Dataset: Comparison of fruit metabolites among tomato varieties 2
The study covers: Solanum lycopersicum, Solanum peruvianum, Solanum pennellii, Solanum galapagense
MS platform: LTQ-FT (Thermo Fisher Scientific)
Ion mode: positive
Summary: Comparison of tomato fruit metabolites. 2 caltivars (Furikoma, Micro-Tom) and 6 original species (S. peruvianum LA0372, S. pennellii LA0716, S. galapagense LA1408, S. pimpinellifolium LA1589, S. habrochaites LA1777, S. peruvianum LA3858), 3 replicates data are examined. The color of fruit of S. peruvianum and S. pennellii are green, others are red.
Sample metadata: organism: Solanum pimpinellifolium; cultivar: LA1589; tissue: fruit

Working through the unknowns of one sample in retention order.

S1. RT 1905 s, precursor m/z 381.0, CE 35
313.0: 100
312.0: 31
Reads as inorganic or metal-containing ion. This scan alone may not settle the call.

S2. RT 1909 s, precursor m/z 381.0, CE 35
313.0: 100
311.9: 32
Reads as inorganic or metal-containing ion. This scan alone may not settle the call.

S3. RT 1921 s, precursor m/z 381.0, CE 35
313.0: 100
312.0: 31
Reads as inorganic or metal-containing ion. This scan alone may not settle the call.

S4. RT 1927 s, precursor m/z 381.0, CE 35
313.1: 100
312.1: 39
Reads as inorganic or metal-containing ion. This scan alone may not settle the call.

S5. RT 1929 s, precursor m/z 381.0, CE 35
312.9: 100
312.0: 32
Reads as inorganic or metal-containing ion. This scan alone may not settle the call.

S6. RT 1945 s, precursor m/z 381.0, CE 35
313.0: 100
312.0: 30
Reads as inorganic or metal-containing ion. This scan alone may not settle the call.

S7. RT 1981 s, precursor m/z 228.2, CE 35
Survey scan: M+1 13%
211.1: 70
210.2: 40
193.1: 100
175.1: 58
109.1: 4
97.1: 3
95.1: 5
Ion formula C13H26NO2+; adduct and structure open. This scan alone may not settle the call.

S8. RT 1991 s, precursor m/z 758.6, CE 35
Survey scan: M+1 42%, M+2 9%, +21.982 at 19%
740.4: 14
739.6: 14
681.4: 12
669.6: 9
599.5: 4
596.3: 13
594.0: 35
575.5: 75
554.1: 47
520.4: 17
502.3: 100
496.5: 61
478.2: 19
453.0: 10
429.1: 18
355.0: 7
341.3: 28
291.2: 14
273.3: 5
Tentative composition C42H81NO8P+. This scan alone may not settle the call.

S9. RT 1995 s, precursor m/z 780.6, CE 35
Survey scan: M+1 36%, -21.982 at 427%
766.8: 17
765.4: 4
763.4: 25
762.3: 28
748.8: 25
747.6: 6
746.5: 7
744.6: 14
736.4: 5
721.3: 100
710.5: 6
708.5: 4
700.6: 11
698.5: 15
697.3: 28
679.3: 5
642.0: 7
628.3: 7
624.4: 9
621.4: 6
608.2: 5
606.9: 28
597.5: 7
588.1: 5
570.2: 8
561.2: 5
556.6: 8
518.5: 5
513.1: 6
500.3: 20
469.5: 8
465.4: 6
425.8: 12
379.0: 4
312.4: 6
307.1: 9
Tentative composition C42H80NNaO8P+. This ion alone may not settle the call.

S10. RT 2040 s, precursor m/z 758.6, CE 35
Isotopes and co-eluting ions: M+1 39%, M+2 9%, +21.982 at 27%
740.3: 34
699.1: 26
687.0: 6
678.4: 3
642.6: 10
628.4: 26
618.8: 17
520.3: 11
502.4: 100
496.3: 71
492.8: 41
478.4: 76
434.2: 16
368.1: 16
A weak lead: PC 34:2, C42H80NO8P, [M+H]+.

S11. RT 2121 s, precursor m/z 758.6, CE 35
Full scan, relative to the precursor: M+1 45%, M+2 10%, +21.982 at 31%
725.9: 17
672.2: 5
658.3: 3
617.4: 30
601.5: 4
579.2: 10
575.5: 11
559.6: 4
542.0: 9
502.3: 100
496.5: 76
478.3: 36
Tentative composition C42H81NO8P+. This scan alone may not settle the call.

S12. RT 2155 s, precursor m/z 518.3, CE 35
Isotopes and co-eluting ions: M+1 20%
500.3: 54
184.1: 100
Tentative composition C26H49NO7P+. This scan alone may not settle the call.

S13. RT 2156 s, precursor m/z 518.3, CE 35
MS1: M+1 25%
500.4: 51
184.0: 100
Tentative composition C26H49NO7P+. This scan alone may not settle the call.

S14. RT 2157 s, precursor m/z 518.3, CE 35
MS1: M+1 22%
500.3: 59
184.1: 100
Tentative composition C26H49NO7P+. This scan alone may not settle the call.

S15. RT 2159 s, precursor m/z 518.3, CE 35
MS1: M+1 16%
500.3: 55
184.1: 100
Ion formula C26H49NO7P+; adduct and structure open. This scan alone may not settle the call.

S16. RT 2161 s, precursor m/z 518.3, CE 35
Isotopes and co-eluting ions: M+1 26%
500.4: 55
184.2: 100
Ion formula C26H49NO7P+; adduct and structure open. This scan alone may not settle the call.
